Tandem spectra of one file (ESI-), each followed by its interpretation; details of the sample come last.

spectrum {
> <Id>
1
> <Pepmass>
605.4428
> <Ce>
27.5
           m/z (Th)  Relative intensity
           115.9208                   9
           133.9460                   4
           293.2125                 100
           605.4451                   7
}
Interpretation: Best ion formula, uncertain: C36H61O7-.
Peak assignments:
- 605.4451 = C36H61O7- precursor
- 293.2125 = C18H29O3-

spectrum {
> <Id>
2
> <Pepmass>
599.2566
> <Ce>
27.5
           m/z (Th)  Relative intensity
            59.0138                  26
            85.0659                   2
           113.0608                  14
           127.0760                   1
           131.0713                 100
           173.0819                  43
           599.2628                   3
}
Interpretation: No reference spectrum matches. Candidate ion formulas, none certain: C25H43O16- 0.74. If C25H43O16-: peaks explained: 173.0819 C8H13O4-, 131.0713 C6H11O3-, 113.0608 C6H9O2-, 59.0138 C2H3O2-.

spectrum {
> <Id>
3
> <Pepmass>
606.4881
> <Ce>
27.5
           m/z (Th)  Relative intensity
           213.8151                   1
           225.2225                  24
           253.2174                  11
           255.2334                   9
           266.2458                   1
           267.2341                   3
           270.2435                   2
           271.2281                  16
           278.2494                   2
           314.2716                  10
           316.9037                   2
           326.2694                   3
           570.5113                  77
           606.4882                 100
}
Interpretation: C34H69ClNO5-; most likely C34H69NO5 as [M+Cl]-. No structure assigned.
Peak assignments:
- 606.4882 = C34H69ClNO5- precursor
- 570.5113 = C34H68NO5-
- 314.2716 = C18H36NO3-
- 271.2281 = C16H31O3-
- 267.2341 = C17H31O2-
- 255.2334 = C16H31O2-
- 253.2174 = C16H29O2-
- 225.2225 = C15H29O-

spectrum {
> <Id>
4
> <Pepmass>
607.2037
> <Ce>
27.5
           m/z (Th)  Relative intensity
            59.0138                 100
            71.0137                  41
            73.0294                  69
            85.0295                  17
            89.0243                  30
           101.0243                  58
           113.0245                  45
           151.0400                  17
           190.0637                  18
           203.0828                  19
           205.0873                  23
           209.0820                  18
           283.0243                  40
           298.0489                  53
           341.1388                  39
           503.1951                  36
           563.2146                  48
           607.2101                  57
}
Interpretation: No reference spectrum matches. Formula: undetermined. Precursor loses CO2 to 563.2146. By mass alone: 113.0245 C5H5O3-, 101.0243 C4H5O3-, 89.0243 C3H5O3-, 85.0295 C4H5O2-, 73.0294 C3H5O2-, 71.0137 C3H3O2-, 59.0138 C2H3O2-. Often a marker: 113.0245 (hexuronic acid or hexose fragment), 89.0243 (lactate); isomers are possible.

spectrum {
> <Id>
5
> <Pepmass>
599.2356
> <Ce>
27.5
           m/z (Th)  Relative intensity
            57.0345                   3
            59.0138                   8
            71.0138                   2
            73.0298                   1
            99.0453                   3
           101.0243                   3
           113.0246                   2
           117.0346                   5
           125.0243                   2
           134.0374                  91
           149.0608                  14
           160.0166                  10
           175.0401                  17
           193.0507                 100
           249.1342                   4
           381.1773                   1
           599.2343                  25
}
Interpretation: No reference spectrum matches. Candidate ion formulas, none certain: C28H39O14- 0.68; C29H43O9S2- 0.09. If C28H39O14-: peaks explained: 249.1342 C11H21O6-, 193.0507 C10H9O4-, 175.0401 C10H7O3-, 149.0608 C9H9O2-, 117.0346 C8H5O-, 59.0138 C2H3O2-.

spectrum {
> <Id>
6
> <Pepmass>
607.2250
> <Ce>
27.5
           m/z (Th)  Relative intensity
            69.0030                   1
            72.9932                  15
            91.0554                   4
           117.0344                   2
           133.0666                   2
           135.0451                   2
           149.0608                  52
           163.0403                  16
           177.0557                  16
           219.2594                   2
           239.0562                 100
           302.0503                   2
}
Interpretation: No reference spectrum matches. Candidate ion formulas, none certain: C26H39O16- 0.84; C27H43O11S2- 0.10. If C26H39O16-: fragments: 239.0562 C11H11O6-, 177.0557 C10H9O3-, 163.0403 C9H7O3-, 149.0608 C9H9O2-, 72.9932 C2HO3-.

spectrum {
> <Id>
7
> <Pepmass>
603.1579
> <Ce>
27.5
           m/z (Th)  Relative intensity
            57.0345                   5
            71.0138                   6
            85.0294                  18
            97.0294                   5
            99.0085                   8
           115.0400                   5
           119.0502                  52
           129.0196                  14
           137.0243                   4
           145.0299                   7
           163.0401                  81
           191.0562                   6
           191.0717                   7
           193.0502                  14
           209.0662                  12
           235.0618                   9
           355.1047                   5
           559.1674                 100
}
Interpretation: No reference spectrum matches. Candidate ion formulas, none certain: C25H31O17- 0.56. The first would be C25H32O17 as [M-H]-. If C25H31O17-: fragment formulas: 559.1674 C24H31O15-, 355.1047 C16H19O9-, 235.0618 C12H11O5-, 209.0662 C7H13O7-, 193.0502 C10H9O4-, 191.0717 C11H11O3-, 191.0562 C7H11O6-, 163.0401 C9H7O3-, 145.0299 C9H5O2-, 137.0243 C7H5O3-, 129.0196 C5H5O4-, 119.0502 C8H7O-, 115.0400 C5H7O3-, 99.0085 C4H3O3-, 97.0294 C5H5O2-, 85.0294 C4H5O2-, 71.0138 C3H3O2-, 57.0345 C3H5O-.

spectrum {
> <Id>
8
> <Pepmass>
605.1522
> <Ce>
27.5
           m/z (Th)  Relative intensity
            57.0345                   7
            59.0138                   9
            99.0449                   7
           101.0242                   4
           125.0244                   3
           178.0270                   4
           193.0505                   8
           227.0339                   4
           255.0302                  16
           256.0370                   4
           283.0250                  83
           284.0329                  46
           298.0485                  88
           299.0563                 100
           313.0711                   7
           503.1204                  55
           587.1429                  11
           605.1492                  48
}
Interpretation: [M-H]- of C28H30O15; a weak lead is Oxytroflavoside D, COc1cc(O)c2c(=O)c(OC3OC(COC(=O)CC(C)(O)CC(=O)O)C(O)C(O)C3O)c(-c3ccc(O)cc3)oc2c1 or something close to it.
Peak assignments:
- 605.1492 = C28H29O15- precursor
- 587.1429 = C28H27O14-
- 503.1204 = C24H23O12-
- 313.0711 = C17H13O6-
- 299.0563 = C16H11O6-
- 298.0485 = C16H10O6-•
- 284.0329 = C15H8O6-•
- 193.0505 = C10H9O4-
- 99.0449 = C5H7O2-
- 59.0138 = C2H3O2-
- 57.0345 = C3H5O-

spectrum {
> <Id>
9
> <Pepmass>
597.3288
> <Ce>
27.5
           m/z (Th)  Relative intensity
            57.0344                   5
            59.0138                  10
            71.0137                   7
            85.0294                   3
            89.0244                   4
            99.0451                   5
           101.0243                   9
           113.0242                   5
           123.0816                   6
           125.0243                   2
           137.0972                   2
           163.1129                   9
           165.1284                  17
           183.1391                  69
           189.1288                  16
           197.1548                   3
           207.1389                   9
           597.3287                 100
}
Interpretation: Best ion formula, uncertain: C31H49O11-.
Peak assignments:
- 597.3287 = C31H49O11- precursor
- 207.1389 = C13H19O2-
- 197.1548 = C12H21O2-
- 189.1288 = C13H17O-
- 183.1391 = C11H19O2-
- 165.1284 = C11H17O-
- 163.1129 = C11H15O-
- 123.0816 = C8H11O-
- 113.0242 = C5H5O3-
- 101.0243 = C4H5O3-
- 99.0451 = C5H7O2-
- 89.0244 = C3H5O3-
- 85.0294 = C4H5O2-
- 71.0137 = C3H3O2-
- 59.0138 = C2H3O2-
- 57.0344 = C3H5O-

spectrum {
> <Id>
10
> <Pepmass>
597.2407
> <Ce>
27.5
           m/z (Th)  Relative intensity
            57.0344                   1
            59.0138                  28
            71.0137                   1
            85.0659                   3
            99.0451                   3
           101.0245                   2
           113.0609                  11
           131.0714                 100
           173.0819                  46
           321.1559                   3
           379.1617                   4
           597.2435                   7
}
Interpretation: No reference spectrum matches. Candidate ion formulas, none certain: C25H41O16- 0.88. If C25H41O16-: fragments: 173.0819 C8H13O4-, 131.0714 C6H11O3-, 113.0609 C6H9O2-, 59.0138 C2H3O2-.

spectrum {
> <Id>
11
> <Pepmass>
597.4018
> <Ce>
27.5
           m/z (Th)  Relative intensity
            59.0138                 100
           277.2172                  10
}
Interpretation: Best ion formula, uncertain: C33H57O9-.
Ranked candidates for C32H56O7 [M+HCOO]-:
- 22% 14-Deacetyl eurylene, CC(=O)OC(CCC(O)C1(C)CCC(C(C)(O)CCC=C(C)C)O1)C1(C)CCC(C(C)(O)CCC=C(C)C)O1
- 78% other
Peak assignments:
- 277.2172 = C18H29O2-
- 59.0138 = C2H3O2-

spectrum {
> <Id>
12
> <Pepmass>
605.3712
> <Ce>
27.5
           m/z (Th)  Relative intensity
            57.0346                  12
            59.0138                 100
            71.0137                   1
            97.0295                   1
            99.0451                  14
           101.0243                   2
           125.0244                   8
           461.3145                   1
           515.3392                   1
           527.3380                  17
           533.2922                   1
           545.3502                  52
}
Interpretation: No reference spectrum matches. Candidate ion formulas, none certain: C35H49N4O5- 0.23; C34H53O9- 0.12. Precursor loses C2H4O2 to 545.3502. By mass alone: 125.0244 C6H5O3-, 99.0451 C5H7O2-, 59.0138 C2H3O2-, 57.0346 C3H5O-.

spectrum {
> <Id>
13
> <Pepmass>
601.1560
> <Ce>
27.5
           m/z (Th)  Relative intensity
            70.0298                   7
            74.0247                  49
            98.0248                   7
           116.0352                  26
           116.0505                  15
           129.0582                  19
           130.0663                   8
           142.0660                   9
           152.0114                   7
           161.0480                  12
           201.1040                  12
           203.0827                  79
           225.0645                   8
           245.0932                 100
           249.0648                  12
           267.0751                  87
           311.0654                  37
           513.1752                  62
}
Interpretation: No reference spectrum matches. Formula: undetermined. By mass alone: 142.0660 C10H8N-, 130.0663 C9H8N-, 116.0505 C8H6N-, 116.0352 C4H6NO3-, 98.0248 C4H4NO2-, 74.0247 C2H4NO2-, 70.0298 C3H4NO-. Often a marker: 74.0247 (glycinate); isomers are possible.

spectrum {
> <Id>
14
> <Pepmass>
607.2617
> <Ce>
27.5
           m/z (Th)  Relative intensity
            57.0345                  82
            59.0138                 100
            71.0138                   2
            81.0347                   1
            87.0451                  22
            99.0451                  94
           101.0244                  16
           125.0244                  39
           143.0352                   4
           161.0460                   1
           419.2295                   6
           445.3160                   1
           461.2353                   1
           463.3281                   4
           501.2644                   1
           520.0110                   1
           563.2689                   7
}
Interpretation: C27H43O15-; most likely C27H44O15 as [M-H]-. No structure assigned.
Peak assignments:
- 419.2295 = C20H35O9-
- 143.0352 = C6H7O4-
- 125.0244 = C6H5O3-
- 101.0244 = C4H5O3-
- 99.0451 = C5H7O2-
- 87.0451 = C4H7O2-
- 59.0138 = C2H3O2-
- 57.0345 = C3H5O-

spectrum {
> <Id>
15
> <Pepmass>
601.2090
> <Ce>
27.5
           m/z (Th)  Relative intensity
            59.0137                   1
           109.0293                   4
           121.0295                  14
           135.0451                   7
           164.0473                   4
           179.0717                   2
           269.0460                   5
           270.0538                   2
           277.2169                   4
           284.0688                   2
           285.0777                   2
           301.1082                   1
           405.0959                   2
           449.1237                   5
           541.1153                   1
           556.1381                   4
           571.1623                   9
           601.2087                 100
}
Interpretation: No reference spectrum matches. Formula: undetermined. By mass alone: 109.0293 C6H5O2-, 59.0137 C2H3O2-.

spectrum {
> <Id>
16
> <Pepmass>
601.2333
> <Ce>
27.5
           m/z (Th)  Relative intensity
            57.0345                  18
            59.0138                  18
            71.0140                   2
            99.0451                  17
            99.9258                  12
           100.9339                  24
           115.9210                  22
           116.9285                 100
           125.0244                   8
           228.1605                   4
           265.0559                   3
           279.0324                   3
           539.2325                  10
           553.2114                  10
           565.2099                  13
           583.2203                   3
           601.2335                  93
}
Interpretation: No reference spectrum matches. Formula: undetermined. By mass alone: 125.0244 C6H5O3-, 99.0451 C5H7O2-, 59.0138 C2H3O2-, 57.0345 C3H5O-.

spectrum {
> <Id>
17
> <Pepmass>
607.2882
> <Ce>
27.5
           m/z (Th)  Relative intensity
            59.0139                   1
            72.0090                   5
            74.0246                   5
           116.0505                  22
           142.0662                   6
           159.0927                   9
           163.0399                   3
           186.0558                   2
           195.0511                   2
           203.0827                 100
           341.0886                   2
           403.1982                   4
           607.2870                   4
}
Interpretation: Best ion formula, uncertain: C31H39N6O7-.
Peak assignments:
- 607.2870 = C31H39N6O7- precursor
- 203.0827 = C11H11N2O2-
- 159.0927 = C10H11N2-
- 142.0662 = C10H8N-
- 116.0505 = C8H6N-
- 74.0246 = C2H4NO2-
- 72.0090 = C2H2NO2-

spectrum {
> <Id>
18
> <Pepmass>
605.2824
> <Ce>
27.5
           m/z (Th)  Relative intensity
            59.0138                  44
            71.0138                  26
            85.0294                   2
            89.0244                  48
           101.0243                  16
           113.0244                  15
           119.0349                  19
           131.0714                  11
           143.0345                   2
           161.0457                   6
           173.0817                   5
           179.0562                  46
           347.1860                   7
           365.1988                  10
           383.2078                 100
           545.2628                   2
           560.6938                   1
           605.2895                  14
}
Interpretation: C28H45O14-; most likely C28H46O14 as [M-H]-. No structure assigned.
Peak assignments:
- 605.2895 = C28H45O14- precursor
- 383.2078 = C20H31O7-
- 365.1988 = C20H29O6-
- 347.1860 = C20H27O5-
- 179.0562 = C6H11O6-
- 173.0817 = C8H13O4-
- 161.0457 = C6H9O5-
- 131.0714 = C6H11O3-
- 119.0349 = C4H7O4-
- 113.0244 = C5H5O3-
- 101.0243 = C4H5O3-
- 89.0244 = C3H5O3-
- 71.0138 = C3H3O2-
- 59.0138 = C2H3O2-

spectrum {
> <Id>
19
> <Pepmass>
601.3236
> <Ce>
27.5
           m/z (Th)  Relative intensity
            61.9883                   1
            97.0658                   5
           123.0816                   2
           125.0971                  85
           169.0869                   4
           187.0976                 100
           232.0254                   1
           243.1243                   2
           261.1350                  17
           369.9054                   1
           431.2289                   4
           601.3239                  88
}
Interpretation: Best ion formula, uncertain: C30H49O12-.
Peak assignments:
- 601.3239 = C30H49O12- precursor
- 431.2289 = C21H35O9-
- 261.1350 = C12H21O6-
- 187.0976 = C9H15O4-
- 169.0869 = C9H13O3-
- 125.0971 = C8H13O-
- 97.0658 = C6H9O-

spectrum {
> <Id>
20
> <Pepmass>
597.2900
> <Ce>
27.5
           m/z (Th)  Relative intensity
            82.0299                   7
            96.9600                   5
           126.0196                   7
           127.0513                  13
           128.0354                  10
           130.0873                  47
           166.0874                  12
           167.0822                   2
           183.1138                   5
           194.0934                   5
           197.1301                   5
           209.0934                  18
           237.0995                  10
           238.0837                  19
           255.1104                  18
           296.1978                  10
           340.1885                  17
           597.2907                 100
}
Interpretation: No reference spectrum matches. Formula: undetermined. By mass alone: 130.0873 C6H12NO2-, 128.0354 C5H6NO3-, 127.0513 C5H7N2O2-, 126.0196 C5H4NO3-, 82.0299 C4H4NO-.

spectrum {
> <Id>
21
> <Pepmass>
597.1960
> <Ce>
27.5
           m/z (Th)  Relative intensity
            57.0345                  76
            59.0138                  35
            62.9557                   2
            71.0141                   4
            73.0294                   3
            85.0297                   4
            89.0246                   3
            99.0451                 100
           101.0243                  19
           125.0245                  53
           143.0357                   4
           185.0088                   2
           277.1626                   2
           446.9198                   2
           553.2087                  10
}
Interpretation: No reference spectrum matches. Candidate ion formulas, none certain: C31H33O12- 0.23. By mass alone: 125.0245 C6H5O3-, 101.0243 C4H5O3-, 99.0451 C5H7O2-, 59.0138 C2H3O2-, 57.0345 C3H5O-.

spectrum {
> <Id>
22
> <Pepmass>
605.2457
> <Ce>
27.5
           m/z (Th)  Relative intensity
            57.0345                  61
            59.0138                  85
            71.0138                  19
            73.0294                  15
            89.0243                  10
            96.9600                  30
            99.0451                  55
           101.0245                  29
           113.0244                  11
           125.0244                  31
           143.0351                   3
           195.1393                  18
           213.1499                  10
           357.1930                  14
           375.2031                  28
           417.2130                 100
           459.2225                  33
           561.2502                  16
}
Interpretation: Best ion formula, uncertain: C27H41O15-.
Peak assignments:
- 417.2130 = C20H33O9-
- 375.2031 = C18H31O8-
- 357.1930 = C18H29O7-
- 213.1499 = C12H21O3-
- 195.1393 = C12H19O2-
- 125.0244 = C6H5O3-
- 113.0244 = C5H5O3-
- 101.0245 = C4H5O3-
- 99.0451 = C5H7O2-
- 89.0243 = C3H5O3-
- 73.0294 = C3H5O2-
- 71.0138 = C3H3O2-
- 59.0138 = C2H3O2-
- 57.0345 = C3H5O-

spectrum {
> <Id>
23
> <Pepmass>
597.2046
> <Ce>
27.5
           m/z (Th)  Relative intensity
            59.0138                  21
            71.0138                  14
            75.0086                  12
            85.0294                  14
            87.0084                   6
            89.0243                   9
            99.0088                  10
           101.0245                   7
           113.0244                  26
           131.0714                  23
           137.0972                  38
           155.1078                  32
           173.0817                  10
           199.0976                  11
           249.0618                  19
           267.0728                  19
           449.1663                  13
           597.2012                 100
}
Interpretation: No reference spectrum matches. Candidate ion formulas, none certain: C24H37O17- 0.77; C25H33N4O13- 0.12. If C24H37O17-: fragment formulas: 449.1663 C19H29O12-, 267.0728 C9H15O9-, 249.0618 C9H13O8-, 199.0976 C10H15O4-, 173.0817 C8H13O4-, 155.1078 C9H15O2-, 137.0972 C9H13O-, 131.0714 C6H11O3-, 113.0244 C5H5O3-, 101.0245 C4H5O3-, 99.0088 C4H3O3-, 89.0243 C3H5O3-, 87.0084 C3H3O3-, 85.0294 C4H5O2-, 75.0086 C2H3O3-, 71.0138 C3H3O2-, 59.0138 C2H3O2-.

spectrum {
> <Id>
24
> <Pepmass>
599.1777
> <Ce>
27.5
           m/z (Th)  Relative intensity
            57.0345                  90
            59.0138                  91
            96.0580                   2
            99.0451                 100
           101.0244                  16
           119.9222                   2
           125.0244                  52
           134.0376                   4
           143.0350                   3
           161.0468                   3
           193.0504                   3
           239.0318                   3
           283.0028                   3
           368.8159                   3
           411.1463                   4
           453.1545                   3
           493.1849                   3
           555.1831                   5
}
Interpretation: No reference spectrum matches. Candidate ion formulas, none certain: C31H27N4O9- 0.12. By mass alone: 125.0244 C6H5O3-, 101.0244 C4H5O3-, 99.0451 C5H7O2-, 59.0138 C2H3O2-, 57.0345 C3H5O-.

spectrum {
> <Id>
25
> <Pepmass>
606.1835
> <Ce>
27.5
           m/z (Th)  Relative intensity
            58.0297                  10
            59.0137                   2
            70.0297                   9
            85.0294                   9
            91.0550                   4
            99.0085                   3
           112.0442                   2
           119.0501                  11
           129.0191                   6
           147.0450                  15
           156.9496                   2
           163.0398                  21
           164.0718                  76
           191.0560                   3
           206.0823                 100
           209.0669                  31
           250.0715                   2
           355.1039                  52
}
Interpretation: Best ion formula, uncertain: C28H32NO14-.
Peak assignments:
- 355.1039 = C16H19O9-
- 209.0669 = C7H13O7-
- 206.0823 = C11H12NO3-
- 164.0718 = C9H10NO2-
- 163.0398 = C9H7O3-
- 147.0450 = C9H7O2-
- 129.0191 = C5H5O4-
- 119.0501 = C8H7O-
- 91.0550 = C7H7-
- 85.0294 = C4H5O2-
- 70.0297 = C3H4NO-
- 58.0297 = C2H4NO-

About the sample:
Source given for the study: Astragalus membranaceus
Instrument: Q Exactive
Study: Reference metabolome of Astragalus membranaceus, several tissues, redundant spectra removed
